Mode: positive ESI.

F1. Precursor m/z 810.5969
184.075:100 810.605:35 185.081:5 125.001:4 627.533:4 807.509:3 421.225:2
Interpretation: Likely the lipid PC 38:4 (C46H84NO8P, [M+H]+). RT = 9.4 min

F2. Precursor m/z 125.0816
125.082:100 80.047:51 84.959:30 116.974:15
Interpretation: Ion formula probably C5H9N4+. A better scan would help confirm this. RT = 9.4 min

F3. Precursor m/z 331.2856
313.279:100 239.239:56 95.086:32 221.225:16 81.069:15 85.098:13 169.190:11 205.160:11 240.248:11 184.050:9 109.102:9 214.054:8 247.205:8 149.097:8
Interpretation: Fragment formulas: 239.239 C16H31O+, 221.225 C16H29+, 95.086 C7H11+, 81.069 C6H9+. Composition C19H39O4+; not identified further. RT = 9.4 min

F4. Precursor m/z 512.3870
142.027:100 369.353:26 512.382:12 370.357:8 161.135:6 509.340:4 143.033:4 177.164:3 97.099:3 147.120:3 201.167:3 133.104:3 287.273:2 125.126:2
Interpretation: Fragment formulas: 369.353 C27H45+, 142.027 C2H9NO4P+. Ion C29H55NO4P+, likely [M+H]+ of C29H54NO4P; structure open. RT = 9.5 min.
Ranked candidates for C29H54NO4P [M+H]+: CC(C)CCCC(C)C1CCC2C3CCC4CC(OP(=O)(O)OCCN)CCC4(C)C3CCC12C (in silico): 16%; none of these: 84%

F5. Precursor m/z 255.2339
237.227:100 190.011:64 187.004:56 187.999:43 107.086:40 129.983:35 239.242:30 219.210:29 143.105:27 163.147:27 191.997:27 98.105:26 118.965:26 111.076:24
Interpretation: Peaks explained: 219.210 C16H27+, 107.086 C8H11+. Ion C16H31O2+, likely [M+H]+ of C16H30O2; structure open. Much of the strong signal is not assigned to this ion. RT = 9.5 min

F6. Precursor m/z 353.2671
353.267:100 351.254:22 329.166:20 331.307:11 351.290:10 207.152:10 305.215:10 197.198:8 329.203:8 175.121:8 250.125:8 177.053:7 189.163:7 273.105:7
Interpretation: Ion formula probably C21H37O4+. A better scan would help confirm this. RT = 9.5 min

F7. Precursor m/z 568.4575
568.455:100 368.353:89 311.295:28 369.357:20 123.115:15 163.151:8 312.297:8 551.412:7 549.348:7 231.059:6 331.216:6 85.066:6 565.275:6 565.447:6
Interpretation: Ion formula probably C33H62NO6+. A better scan would help confirm this. RT = 9.5 min

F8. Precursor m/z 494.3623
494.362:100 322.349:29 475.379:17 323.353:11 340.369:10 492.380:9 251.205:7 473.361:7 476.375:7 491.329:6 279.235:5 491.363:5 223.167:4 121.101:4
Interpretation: Composition C25H53NO6P+; not identified further. A better scan would help confirm this. RT = 9.5 min

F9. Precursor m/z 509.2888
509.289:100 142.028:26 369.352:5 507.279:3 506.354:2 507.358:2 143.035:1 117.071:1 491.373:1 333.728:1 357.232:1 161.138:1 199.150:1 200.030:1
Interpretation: Ion formula probably C29H42NaO6+. A better scan would help confirm this. RT = 9.6 min

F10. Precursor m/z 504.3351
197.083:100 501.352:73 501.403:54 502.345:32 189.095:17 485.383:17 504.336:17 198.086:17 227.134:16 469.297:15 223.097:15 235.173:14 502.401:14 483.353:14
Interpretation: Losses from the precursor: H2O + NH3 to 469.297. Ion formula probably C29H46NO6+. Another ion of the same compound would help confirm this. RT = 9.6 min

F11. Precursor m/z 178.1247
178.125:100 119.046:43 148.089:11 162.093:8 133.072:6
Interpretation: Composition C11H16NO+; not identified further. A better scan would help confirm this. RT = 9.6 min

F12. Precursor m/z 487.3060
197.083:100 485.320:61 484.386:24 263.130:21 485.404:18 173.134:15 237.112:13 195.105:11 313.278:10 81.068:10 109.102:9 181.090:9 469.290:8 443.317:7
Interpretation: Fragment formulas: 313.278 C19H37O3+, 263.130 C15H19O4+, 237.112 C13H17O4+, 197.083 C10H13O4+, 173.134 C13H17+, 81.068 C6H9+. Ion formula probably C29H43O6+. RT = 9.6 min

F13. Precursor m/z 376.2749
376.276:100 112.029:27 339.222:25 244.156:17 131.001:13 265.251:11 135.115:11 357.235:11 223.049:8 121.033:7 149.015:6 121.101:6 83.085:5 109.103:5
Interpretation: By mass alone: 109.103 C8H13+, 83.085 C6H11+. No confident formula. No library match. RT = 9.7 min

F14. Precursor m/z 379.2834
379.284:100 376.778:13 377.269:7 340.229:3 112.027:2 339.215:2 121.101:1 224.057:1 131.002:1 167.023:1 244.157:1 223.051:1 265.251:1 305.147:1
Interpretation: Composition C21H40NaO4+; not identified further. Another ion of the same compound would help confirm this. RT = 9.7 min

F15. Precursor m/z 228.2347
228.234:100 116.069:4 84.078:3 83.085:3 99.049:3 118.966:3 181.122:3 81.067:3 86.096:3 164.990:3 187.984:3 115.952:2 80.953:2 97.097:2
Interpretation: Ion formula probably C14H30NO+. A better scan would help confirm this. RT = 9.8 min

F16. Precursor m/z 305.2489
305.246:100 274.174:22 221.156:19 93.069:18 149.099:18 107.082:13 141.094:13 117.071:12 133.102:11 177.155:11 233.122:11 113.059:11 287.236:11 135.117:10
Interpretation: Losses from the precursor: H2O to 287.236. Fragment formulas: 221.156 C14H21O2+, 149.099 C10H13O+, 133.102 C10H13+, 117.071 C9H9+, 113.059 C6H9O2+, 93.069 C7H9+. Composition C20H33O2+; not identified further. RT = 9.8 min

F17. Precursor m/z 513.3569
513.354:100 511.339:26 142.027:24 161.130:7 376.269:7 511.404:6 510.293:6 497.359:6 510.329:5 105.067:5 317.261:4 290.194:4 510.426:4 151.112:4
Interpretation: Ion formula probably C30H50NaO5+. A better scan would help confirm this. RT = 9.8 min

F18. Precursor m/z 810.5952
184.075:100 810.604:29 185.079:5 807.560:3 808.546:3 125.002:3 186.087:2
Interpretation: Likely the lipid PC 38:4 (C46H84NO8P, [M+H]+). RT = 9.9 min

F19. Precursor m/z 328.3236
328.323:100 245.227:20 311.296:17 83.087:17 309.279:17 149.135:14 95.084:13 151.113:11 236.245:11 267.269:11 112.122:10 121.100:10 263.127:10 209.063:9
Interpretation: Losses from the precursor: NH3 to 311.296. Main product ions: 311.296 C20H39O2+, 83.087 C6H11+. Ion formula probably C20H42NO2+. RT = 9.9 min

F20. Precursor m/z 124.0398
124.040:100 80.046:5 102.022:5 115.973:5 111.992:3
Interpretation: Ion formula probably C6H6NO2+. RT = 9.9 min

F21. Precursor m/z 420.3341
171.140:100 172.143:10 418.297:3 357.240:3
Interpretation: [M+NH4]+ of C22H42O6; a weak lead is Triethylene glycol bis(2-ethylhexanoate), CCCCC(CC)C(=O)OCCOCCOCCOC(=O)C(CC)CCCC or something close to it. A better scan would help confirm this. RT = 10.0 min.
Ranked candidates for C22H42O6 [M+NH4]+: Triethylene glycol bis(2-ethylhexanoate), CCCCC(CC)C(=O)OCCOCCOCCOC(=O)C(CC)CCCC: 27%; none of these: 73%

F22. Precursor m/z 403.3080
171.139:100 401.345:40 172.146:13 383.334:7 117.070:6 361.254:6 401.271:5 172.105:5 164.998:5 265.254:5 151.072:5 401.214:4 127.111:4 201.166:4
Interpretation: Main product ions: 265.254 C18H33O+, 171.139 C10H19O2+, 127.111 C8H15O+, 117.070 C9H9+. Ion formula probably C22H43O6+. RT = 10.0 min.
Ranked candidates for C22H42O6 [M+H]+: Triethylene glycol bis(2-ethylhexanoate), CCCCC(CC)C(=O)OCCOCCOCCOC(=O)C(CC)CCCC: 14%; none of these: 86%

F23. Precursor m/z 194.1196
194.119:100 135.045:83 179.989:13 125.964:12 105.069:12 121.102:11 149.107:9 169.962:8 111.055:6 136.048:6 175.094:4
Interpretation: Losses from the precursor: C3H9N to 135.045. Composition C11H16NO2+; not identified further. A better scan would help confirm this. RT = 10.0 min

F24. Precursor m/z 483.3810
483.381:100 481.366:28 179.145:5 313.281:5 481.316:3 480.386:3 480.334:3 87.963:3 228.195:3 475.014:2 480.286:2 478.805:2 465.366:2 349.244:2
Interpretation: Ion formula probably C30H52NaO3+. A better scan would help confirm this. RT = 10.0 min

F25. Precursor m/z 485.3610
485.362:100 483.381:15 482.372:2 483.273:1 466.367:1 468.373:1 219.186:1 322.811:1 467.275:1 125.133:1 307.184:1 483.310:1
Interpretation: Ion formula probably C29H50NaO4+. Another ion of the same compound would help confirm this. RT = 10.0 min

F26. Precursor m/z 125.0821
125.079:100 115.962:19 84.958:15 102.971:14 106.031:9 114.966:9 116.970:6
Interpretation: Likely inorganic or metal-containing ion. A better scan would help confirm this. RT = 10.1 min

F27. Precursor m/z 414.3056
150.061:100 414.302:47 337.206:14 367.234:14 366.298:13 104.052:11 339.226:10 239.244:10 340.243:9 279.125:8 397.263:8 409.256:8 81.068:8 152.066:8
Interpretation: Peaks explained: 366.298 C22H40NO3+, 150.061 C5H12NO2S+, 104.052 C4H10NS+. Likely the lipid FA 18:1 amide of methionine (C23H43NO3S, [M+H]+). RT = 10.1 min

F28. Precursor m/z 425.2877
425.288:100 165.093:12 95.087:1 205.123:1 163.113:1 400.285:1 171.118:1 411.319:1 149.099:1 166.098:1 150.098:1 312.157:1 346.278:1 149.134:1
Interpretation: By mass alone: 149.134 C11H17+, 95.087 C7H11+. No confident formula. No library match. RT = 10.1 min

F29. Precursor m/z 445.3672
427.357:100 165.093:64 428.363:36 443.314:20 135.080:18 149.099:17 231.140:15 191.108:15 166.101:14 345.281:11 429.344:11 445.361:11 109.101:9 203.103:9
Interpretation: Losses from the precursor: H2O to 427.357. Fragment formulas: 427.357 C29H47O2+, 231.140 C15H19O2+, 165.093 C10H13O2+, 135.080 C9H11O+. Ion formula probably C29H49O3+. RT = 10.1 min

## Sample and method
Organism or sample type: Mus musculus
Instrument: maXis
Preparation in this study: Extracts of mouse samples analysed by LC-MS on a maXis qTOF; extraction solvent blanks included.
Sample metadata: genotype: Cd8a knockout; model: MUP-uPA
Study: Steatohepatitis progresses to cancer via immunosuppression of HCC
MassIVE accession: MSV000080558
